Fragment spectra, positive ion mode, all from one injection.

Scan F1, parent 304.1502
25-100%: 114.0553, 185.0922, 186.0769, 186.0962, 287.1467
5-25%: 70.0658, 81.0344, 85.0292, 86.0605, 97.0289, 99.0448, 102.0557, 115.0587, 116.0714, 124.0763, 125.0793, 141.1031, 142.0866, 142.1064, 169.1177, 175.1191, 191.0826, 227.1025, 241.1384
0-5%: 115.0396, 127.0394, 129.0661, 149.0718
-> Ion formula C12H22N3O6+; adduct and structure open. Likely class: Carboxylic acids and derivatives. This scan alone may not settle the call. Confidence 0.98. Observed at 1.6 min.
Peak assignments: 227.1025 = C10H15N2O4+ (loss of C2H7NO2); 191.0826 = C10H11N2O2+; 186.0769 = C8H12NO4+; 185.0922 = C8H13N2O3+; 149.0718 = C8H9N2O+; 142.0866 = C7H12NO2+; 141.1031 = C7H13N2O+; 129.0661 = C5H9N2O2+; 127.0394 = C6H7O3+; 124.0763 = C7H10NO+; 116.0714 = C5H10NO2+; 115.0396 = C5H7O3+; 114.0553 = C5H8NO2+; 102.0557 = C4H8NO2+; 99.0448 = C5H7O2+; 97.0289 = C5H5O2+; 86.0605 = C4H8NO+; 85.0292 = C4H5O2+; 81.0344 = C5H5O+; 70.0658 = C4H8N+

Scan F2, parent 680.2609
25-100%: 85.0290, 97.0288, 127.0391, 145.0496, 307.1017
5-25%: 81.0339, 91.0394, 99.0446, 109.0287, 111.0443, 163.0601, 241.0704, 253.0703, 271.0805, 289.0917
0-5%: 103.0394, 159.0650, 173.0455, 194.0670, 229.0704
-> Ion C25H46NO20+, likely [M+NH4]+ of C25H42O20; structure open. Confidence 0.86. Observed at 1.5 min.
Peak assignments: 289.0917 = C12H17O8+; 241.0704 = C11H13O6+; 229.0704 = C10H13O6+; 194.0670 = C6H12NO6+; 173.0455 = C7H9O5+; 163.0601 = C6H11O5+; 159.0650 = C7H11O4+; 145.0496 = C6H9O4+; 127.0391 = C6H7O3+; 111.0443 = C6H7O2+; 109.0287 = C6H5O2+; 103.0394 = C4H7O3+; 99.0446 = C5H7O2+; 97.0288 = C5H5O2+; 91.0394 = C3H7O3+; 85.0290 = C4H5O2+; 81.0339 = C5H5O+

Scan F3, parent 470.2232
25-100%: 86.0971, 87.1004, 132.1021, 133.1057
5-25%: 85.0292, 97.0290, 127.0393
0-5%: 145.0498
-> Low-mass fragments fit 132.1021 C6H14NO2+, 127.0393 C6H7O3+, 97.0290 C5H5O2+, 86.0971 C5H12N+. Possible markers: 86.0971 (leucine or isoleucine immonium). Formula: undetermined. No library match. Observed at 1.9 min.

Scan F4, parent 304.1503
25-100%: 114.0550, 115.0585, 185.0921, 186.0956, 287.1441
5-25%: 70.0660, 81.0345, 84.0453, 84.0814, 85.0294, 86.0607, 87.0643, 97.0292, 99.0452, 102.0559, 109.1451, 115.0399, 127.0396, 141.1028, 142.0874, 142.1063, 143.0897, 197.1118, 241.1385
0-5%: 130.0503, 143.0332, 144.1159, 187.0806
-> Ion formula probably C12H22N3O6+. This scan alone may not settle the call. Observed at 1.8 min.

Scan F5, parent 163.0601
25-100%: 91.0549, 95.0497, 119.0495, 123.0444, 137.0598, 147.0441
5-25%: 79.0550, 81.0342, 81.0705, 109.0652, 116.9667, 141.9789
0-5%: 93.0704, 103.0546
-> Ion formula probably C6H11O5+. This scan alone may not settle the call. Some main peaks are unassigned, so the spectrum may be mixed. Observed at 2.0 min.

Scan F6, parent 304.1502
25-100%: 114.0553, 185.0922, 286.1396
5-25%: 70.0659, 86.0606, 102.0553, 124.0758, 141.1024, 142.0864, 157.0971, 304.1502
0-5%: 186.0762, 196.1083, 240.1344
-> Likely Nicotianamine, NC(CCNC(CCN1CCC1C(=O)O)C(=O)O)C(=O)O (C12H21N3O6, [M+H]+). Likely class: Carboxylic acids and derivatives. Confidence 0.76. Observed at 1.6 min.
Structure candidates for C12H21N3O6 [M+H]+, most likely first: Nicotianamine, NC(CCNC(CCN1CCC1C(=O)O)C(=O)O)C(=O)O 0.76; other 0.24
Peak assignments: 304.1502 = precursor; 286.1396 = C12H20N3O5+ (loss of H2O); 240.1344 = C11H18N3O3+ (loss of CH2O2 + H2O); 196.1083 = C9H14N3O2+; 186.0762 = C8H12NO4+ from *C(CCN1CCC1C(=O)O)C(=O)O; 185.0922 = C8H13N2O3+; 157.0971 = C7H13N2O2+; 142.0864 = C7H12NO2+; 141.1024 = C7H13N2O+; 124.0758 = C7H10NO+; 114.0553 = C5H8NO2+ from *CN1CCC1C(=O)O; 102.0553 = C4H8NO2+; 86.0606 = C4H8NO+; 70.0659 = C4H8N+

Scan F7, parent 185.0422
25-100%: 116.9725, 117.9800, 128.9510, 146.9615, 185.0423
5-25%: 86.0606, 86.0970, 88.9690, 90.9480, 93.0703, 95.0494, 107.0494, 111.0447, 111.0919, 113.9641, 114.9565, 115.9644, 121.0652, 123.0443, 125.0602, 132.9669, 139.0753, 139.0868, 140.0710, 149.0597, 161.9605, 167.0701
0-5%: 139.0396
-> Formula: undetermined. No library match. Observed at 2.0 min.

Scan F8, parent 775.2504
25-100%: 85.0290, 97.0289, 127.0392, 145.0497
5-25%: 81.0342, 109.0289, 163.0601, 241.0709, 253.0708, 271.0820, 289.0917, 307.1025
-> Ion formula probably C30H47O23+. Confidence 0.64. Observed at 1.8 min.
Structure candidates, most likely first: OCC1OC(OC2C3COC2C(O)C(OC2C(O)C(CO)OC(OC4C5COC4C(O)C(O)O5)C2O)O3)C(O)C(OC2OC3COC(C3O)C2O)C1O as [M+H]+ 0.18; OCC1OC(OC2C3COC2C(O)C(OC2C(O)C(CO)OC(OC4C5COC4C(O)C(OC4C(O)C(O)OC(CO)C4O)O5)C2O)O3)C(O)C(O)C1O as [M+H-H2O]+ 0.05; other 0.77
Peak assignments: 307.1025 = C12H19O9+; 289.0917 = C12H17O8+; 271.0820 = C12H15O7+; 253.0708 = C12H13O6+; 241.0709 = C11H13O6+; 163.0601 = C6H11O5+; 145.0497 = C6H9O4+; 127.0392 = C6H7O3+; 109.0289 = C6H5O2+; 97.0289 = C5H5O2+; 85.0290 = C4H5O2+; 81.0342 = C5H5O+

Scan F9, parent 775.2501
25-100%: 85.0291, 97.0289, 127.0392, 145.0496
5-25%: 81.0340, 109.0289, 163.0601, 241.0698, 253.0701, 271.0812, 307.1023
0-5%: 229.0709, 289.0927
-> Ion formula probably C30H47O23+. Confidence 0.64. Observed at 2.0 min.
Structure candidates, most likely first: OCC1OC(OC2C3COC2C(O)C(OC2C(O)C(CO)OC(OC4C5COC4C(O)C(O)O5)C2O)O3)C(O)C(OC2OC3COC(C3O)C2O)C1O as [M+H]+ 0.18; OCC1OC(OC2C3COC2C(O)C(OC2C(O)C(CO)OC(OC4C5COC4C(O)C(OC4C(O)C(O)OC(CO)C4O)O5)C2O)O3)C(O)C(O)C1O as [M+H-H2O]+ 0.05; other 0.77
Peak assignments: 307.1023 = C12H19O9+; 289.0927 = C12H17O8+; 271.0812 = C12H15O7+; 229.0709 = C10H13O6+; 163.0601 = C6H11O5+; 145.0496 = C6H9O4+; 127.0392 = C6H7O3+; 109.0289 = C6H5O2+; 97.0289 = C5H5O2+; 85.0291 = C4H5O2+; 81.0340 = C5H5O+

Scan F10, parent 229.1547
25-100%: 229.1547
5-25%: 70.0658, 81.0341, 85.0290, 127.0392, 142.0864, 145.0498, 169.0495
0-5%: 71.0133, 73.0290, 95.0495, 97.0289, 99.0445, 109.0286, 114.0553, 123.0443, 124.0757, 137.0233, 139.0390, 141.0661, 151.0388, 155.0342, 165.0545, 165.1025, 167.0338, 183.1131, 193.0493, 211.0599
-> Losses from the precursor: C2H6O to 183.1131. Low-mass fragments fit 142.0864 C7H12NO2+, 141.0661 C6H9N2O2+, 127.0392 C6H7O3+, 124.0757 C7H10NO+, 114.0553 C5H8NO2+, 99.0445 C5H7O2+, 97.0289 C5H5O2+, 95.0495 C6H7O+, 85.0290 C4H5O2+, 81.0341 C5H5O+, 73.0290 C3H5O2+, 71.0133 C3H3O2+. Formula: undetermined. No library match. Observed at 1.9 min.

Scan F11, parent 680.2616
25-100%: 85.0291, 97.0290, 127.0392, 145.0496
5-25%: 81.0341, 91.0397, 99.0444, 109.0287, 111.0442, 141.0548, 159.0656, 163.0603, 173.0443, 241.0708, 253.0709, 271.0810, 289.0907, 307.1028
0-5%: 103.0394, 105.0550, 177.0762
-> Ion C25H46NO20+, likely [M+NH4]+ of C25H42O20; structure open. Confidence 0.86. Observed at 2.0 min.
Peak assignments: 307.1028 = C12H19O9+; 253.0709 = C12H13O6+; 241.0708 = C11H13O6+; 177.0762 = C7H13O5+; 173.0443 = C7H9O5+; 163.0603 = C6H11O5+; 159.0656 = C7H11O4+; 145.0496 = C6H9O4+; 141.0548 = C7H9O3+; 127.0392 = C6H7O3+; 111.0442 = C6H7O2+; 109.0287 = C6H5O2+; 105.0550 = C4H9O3+; 103.0394 = C4H7O3+; 99.0444 = C5H7O2+; 97.0290 = C5H5O2+; 91.0397 = C3H7O3+; 85.0291 = C4H5O2+; 81.0341 = C5H5O+

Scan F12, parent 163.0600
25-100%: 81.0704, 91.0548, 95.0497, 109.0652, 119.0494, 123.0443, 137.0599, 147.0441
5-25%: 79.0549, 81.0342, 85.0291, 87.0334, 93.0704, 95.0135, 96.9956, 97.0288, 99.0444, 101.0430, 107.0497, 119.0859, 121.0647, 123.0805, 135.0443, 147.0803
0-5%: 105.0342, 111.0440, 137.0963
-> Ion formula C6H11O5+; adduct and structure open. This scan alone may not settle the call. Some main peaks are unassigned, so the spectrum may be mixed. Observed at 1.5 min.

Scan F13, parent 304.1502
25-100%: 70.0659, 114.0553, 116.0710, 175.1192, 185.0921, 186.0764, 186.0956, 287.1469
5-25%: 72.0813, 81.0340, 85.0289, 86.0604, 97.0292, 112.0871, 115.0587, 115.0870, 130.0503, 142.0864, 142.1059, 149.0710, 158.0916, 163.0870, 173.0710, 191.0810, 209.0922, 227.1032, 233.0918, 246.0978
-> Ion formula probably C12H22N3O6+. Confidence 0.53. Observed at 1.7 min.
Structure candidates for C12H21N3O6 [M+H]+, most likely first: Nicotianamine, NC(CCNC(CCN1CCC1C(=O)O)C(=O)O)C(=O)O 0.10; other 0.90
Peak assignments: 246.0978 = C10H16NO6+ (loss of C2H6N2); 233.0918 = C12H13N2O3+ (loss of H9NO3); 227.1032 = C10H15N2O4+ (loss of C2H7NO2); 209.0922 = C10H13N2O3+ (loss of C2H9NO3); 186.0764 = C8H12NO4+; 185.0921 = C8H13N2O3+; 173.0710 = C10H9N2O+; 163.0870 = C9H11N2O+; 149.0710 = C8H9N2O+; 142.0864 = C7H12NO2+; 130.0503 = C5H8NO3+; 116.0710 = C5H10NO2+; 115.0870 = C5H11N2O+; 114.0553 = C5H8NO2+; 112.0871 = C5H10N3+; 97.0292 = C5H5O2+; 86.0604 = C4H8NO+; 85.0289 = C4H5O2+; 81.0340 = C5H5O+; 72.0813 = C4H10N+; 70.0659 = C4H8N+

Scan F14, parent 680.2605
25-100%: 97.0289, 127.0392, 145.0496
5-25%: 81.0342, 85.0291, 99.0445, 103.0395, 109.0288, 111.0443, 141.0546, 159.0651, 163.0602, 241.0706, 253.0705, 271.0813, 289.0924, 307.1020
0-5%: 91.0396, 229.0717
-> Ion C25H46NO20+, likely [M+NH4]+ of C25H42O20; structure open. Confidence 0.86. Observed at 1.9 min.
Peak assignments: 289.0924 = C12H17O8+; 271.0813 = C12H15O7+; 253.0705 = C12H13O6+; 241.0706 = C11H13O6+; 229.0717 = C10H13O6+; 163.0602 = C6H11O5+; 159.0651 = C7H11O4+; 145.0496 = C6H9O4+; 141.0546 = C7H9O3+; 127.0392 = C6H7O3+; 111.0443 = C6H7O2+; 109.0288 = C6H5O2+; 103.0395 = C4H7O3+; 99.0445 = C5H7O2+; 97.0289 = C5H5O2+; 91.0396 = C3H7O3+; 85.0291 = C4H5O2+; 81.0342 = C5H5O+

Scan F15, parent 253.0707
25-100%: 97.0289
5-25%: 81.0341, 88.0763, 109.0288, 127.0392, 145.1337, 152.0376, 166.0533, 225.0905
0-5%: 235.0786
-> [2M+H]+ of C6H6O3; a weak lead is Pyrogallol, Oc1cccc(O)c1O or something close to it. Another ion of the same compound would help confirm this. Confidence 0.51. Observed at 1.6 min.
Peak assignments: 127.0392 = C6H7O3+; 109.0288 = C6H5O2+; 97.0289 = C5H5O2+; 81.0341 = C5H5O+

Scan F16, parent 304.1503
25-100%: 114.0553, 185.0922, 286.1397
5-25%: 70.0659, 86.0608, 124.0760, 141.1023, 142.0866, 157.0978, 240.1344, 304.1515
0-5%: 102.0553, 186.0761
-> Likely Nicotianamine, NC(CCNC(CCN1CCC1C(=O)O)C(=O)O)C(=O)O (C12H21N3O6, [M+H]+). Confidence 0.75. Observed at 2.0 min.
Structure candidates for C12H21N3O6 [M+H]+, most likely first: Nicotianamine, NC(CCNC(CCN1CCC1C(=O)O)C(=O)O)C(=O)O 0.75; other 0.25
Peak assignments: 304.1515 = precursor; 286.1397 = C12H20N3O5+ (loss of H2O); 240.1344 = C11H18N3O3+ (loss of CH2O2 + H2O); 186.0761 = C8H12NO4+ from *C(CCN1CCC1C(=O)O)C(=O)O; 185.0922 = C8H13N2O3+; 157.0978 = C7H13N2O2+; 142.0866 = C7H12NO2+; 141.1023 = C7H13N2O+; 124.0760 = C7H10NO+; 114.0553 = C5H8NO2+ from *CN1CCC1C(=O)O; 102.0553 = C4H8NO2+; 86.0608 = C4H8NO+; 70.0659 = C4H8N+

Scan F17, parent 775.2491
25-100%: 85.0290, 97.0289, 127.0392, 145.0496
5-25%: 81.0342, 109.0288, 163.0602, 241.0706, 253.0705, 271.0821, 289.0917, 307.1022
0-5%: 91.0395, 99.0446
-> Ion formula probably C30H47O23+. Confidence 0.64. Observed at 1.8 min.
Structure candidates, most likely first: OCC1OC(OC2C3COC2C(O)C(OC2C(O)C(CO)OC(OC4C5COC4C(O)C(O)O5)C2O)O3)C(O)C(OC2OC3COC(C3O)C2O)C1O as [M+H]+ 0.18; OCC1OC(OC2C3COC2C(O)C(OC2C(O)C(CO)OC(OC4C5COC4C(O)C(OC4C(O)C(O)OC(CO)C4O)O5)C2O)O3)C(O)C(O)C1O as [M+H-H2O]+ 0.05; other 0.77
Peak assignments: 289.0917 = C12H17O8+; 271.0821 = C12H15O7+; 253.0705 = C12H13O6+; 241.0706 = C11H13O6+; 163.0602 = C6H11O5+; 145.0496 = C6H9O4+; 127.0392 = C6H7O3+; 109.0288 = C6H5O2+; 99.0446 = C5H7O2+; 97.0289 = C5H5O2+; 91.0395 = C3H7O3+; 85.0290 = C4H5O2+; 81.0342 = C5H5O+

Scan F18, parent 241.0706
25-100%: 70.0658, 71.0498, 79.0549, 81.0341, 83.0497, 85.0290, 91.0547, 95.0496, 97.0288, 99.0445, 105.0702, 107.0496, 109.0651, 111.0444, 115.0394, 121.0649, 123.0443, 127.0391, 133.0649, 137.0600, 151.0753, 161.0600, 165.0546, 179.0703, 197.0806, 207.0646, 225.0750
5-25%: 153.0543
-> Losses from the precursor: CO2 to 197.0806. Low-mass fragments fit 133.0649 C9H9O+, 127.0391 C6H7O3+, 123.0443 C7H7O2+, 121.0649 C8H9O+, 115.0394 C5H7O3+, 111.0444 C6H7O2+, 109.0651 C7H9O+, 107.0496 C7H7O+, 105.0702 C8H9+, 99.0445 C5H7O2+, 97.0288 C5H5O2+, 95.0496 C6H7O+, 91.0547 C7H7+, 85.0290 C4H5O2+, 83.0497 C5H7O+, 81.0341 C5H5O+, 79.0549 C6H7+, 71.0498 C4H7O+, 70.0658 C4H8N+. Possible markers: 91.0547 (benzyl or tropylium), 70.0658 (proline immonium). Formula: undetermined. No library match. Observed at 1.5 min.

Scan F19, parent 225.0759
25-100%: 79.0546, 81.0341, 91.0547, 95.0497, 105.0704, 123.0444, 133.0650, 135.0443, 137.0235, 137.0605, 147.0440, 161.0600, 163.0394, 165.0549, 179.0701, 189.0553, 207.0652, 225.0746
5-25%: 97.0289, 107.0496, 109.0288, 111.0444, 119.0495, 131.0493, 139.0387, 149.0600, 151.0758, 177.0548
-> Losses from the precursor: H2O to 207.0652, CH2O2 to 179.0701, C2H4O2 to 165.0549, CH2O2 + H2O to 161.0600. Low-mass fragments fit 151.0758 C9H11O2+, 137.0605 C8H9O2+, 123.0444 C7H7O2+, 111.0444 C6H7O2+, 109.0288 C6H5O2+, 107.0496 C7H7O+, 105.0704 C8H9+, 97.0289 C5H5O2+, 95.0497 C6H7O+, 91.0547 C7H7+, 81.0341 C5H5O+, 79.0546 C6H7+. Possible markers: 91.0547 (benzyl or tropylium). Formula: undetermined. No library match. Observed at 1.7 min.

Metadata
Species named by the depositors: Streptomyces
Mass spectrometer: Q Exactive
Data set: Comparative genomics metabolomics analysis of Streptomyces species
